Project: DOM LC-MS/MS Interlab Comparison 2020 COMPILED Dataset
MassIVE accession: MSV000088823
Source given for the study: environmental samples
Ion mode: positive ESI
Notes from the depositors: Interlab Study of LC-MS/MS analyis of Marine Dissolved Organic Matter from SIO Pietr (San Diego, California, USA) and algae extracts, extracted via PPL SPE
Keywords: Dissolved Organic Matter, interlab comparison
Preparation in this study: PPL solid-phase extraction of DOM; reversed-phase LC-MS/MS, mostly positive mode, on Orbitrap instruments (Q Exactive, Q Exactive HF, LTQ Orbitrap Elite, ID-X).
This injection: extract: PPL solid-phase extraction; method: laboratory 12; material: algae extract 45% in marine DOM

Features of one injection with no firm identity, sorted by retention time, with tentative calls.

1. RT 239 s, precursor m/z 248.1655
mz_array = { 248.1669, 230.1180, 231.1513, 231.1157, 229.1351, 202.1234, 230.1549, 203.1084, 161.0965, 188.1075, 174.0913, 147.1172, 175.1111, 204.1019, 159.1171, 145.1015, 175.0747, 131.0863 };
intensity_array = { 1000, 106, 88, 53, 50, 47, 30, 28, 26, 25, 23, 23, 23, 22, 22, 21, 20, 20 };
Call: Composition C15H22NO2+; not identified further.
Peak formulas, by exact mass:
  131.0863 C10H11+
  145.1015 C11H13+
  147.1172 C11H15+
  159.1171 C12H15+
  161.0965 C11H13O+
  188.1075 C12H14NO+
  202.1234 C13H16NO+
  203.1084 C13H15O2+
  230.1549 C15H20NO+
  248.1669 C15H22NO2+ precursor

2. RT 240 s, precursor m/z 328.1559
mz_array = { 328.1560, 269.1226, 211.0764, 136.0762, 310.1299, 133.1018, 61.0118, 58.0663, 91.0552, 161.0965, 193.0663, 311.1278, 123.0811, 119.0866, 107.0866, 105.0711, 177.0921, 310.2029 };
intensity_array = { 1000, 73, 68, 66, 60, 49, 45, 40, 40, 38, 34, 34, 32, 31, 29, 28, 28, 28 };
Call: Best ion formula, uncertain: C19H22NO4+.
Peak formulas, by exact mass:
  58.0663 C3H8N+
  91.0552 C7H7+
  105.0711 C8H9+
  107.0866 C8H11+
  119.0866 C9H11+
  136.0762 C8H10NO+
  161.0965 C11H13O+
  177.0921 C11H13O2+
  193.0663 C14H9O+
  211.0764 C14H11O2+
  328.1560 C19H22NO4+ precursor

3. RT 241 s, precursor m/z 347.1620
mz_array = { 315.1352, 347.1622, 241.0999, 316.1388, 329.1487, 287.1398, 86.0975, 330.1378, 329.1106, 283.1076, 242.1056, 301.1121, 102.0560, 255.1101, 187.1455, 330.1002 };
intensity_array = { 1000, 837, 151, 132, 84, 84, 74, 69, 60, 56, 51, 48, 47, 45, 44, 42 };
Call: Likely formula C18H22N2O5 ([M+H]+, ion C18H23N2O5+).
Peak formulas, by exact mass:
  86.0975 C5H12N+
  102.0560 C4H8NO2+
  287.1398 C16H19N2O3+
  315.1352 C17H19N2O4+
  347.1622 C18H23N2O5+ precursor

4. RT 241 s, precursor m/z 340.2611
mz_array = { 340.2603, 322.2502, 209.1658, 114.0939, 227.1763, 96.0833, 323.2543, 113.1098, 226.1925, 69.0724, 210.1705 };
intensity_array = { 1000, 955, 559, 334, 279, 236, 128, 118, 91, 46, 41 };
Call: [M+H]+ of C18H33N3O3, probably O=C1CCCCCNC(=O)CCCCCNC(=O)CCCCCN1. Likely class: Lactams. A better scan would help confirm this.
Ranked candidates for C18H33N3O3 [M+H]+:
  O=C1CCCCCNC(=O)CCCCCNC(=O)CCCCCN1, p=70%
  not listed, p=30%
Peak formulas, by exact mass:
  209.1658 C12H21N2O+
  226.1925 C12H24N3O+
  227.1763 C12H23N2O2+
  322.2502 C18H32N3O2+
  340.2603 C18H34N3O3+ precursor

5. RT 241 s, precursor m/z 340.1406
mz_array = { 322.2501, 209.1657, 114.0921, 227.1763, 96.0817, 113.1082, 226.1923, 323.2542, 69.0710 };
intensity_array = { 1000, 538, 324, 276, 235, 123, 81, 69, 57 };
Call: Composition C16H22NO7+; not identified further. A better scan would help confirm this. Some main peaks are unassigned, so the spectrum may be mixed.

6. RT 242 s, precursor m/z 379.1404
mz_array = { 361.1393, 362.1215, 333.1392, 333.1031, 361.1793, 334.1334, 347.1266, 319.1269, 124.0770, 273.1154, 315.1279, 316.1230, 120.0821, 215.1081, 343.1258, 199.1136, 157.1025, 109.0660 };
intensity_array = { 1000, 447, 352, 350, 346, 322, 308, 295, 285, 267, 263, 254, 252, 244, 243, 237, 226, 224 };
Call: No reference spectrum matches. Formula: undetermined. Fragments with one fitting formula: 157.1025 C12H13+, 124.0770 C7H10NO+, 120.0821 C8H10N+, 109.0660 C7H9O+. Possible markers: 120.0821 (phenylalanine immonium).

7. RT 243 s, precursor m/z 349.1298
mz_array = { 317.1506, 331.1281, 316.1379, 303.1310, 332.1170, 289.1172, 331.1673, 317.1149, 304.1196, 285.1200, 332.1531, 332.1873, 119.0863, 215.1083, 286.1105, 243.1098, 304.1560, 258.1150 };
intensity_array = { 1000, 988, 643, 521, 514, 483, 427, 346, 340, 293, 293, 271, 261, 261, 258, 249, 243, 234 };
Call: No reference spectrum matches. Formula: undetermined. Fragments with one fitting formula: 119.0863 C9H11+.

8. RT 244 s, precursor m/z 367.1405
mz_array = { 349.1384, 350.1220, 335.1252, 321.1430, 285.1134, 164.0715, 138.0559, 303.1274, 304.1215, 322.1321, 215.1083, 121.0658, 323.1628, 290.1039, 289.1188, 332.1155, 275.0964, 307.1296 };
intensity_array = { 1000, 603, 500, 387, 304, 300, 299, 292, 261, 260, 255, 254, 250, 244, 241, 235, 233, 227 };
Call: Probably not a sample metabolite as such: calcium adduct ion, CaC13H26N3O5Na+.
